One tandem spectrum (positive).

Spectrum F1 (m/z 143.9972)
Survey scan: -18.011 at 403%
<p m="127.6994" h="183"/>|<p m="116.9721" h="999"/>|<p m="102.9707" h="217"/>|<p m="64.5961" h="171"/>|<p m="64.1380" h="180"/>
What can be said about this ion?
Likely inorganic or metal-containing ion. This scan alone may not settle the call. Retention 11.0 min. Energy setting: 30.

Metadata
Organism or sample type: Homo sapiens
Instrument: Thermo Q Exactive Plus Orbitrap
Run details: material: jejunum lumen supernatant; method: HILIC, positive mode; time: time point 12; factor: Time point 12
Study: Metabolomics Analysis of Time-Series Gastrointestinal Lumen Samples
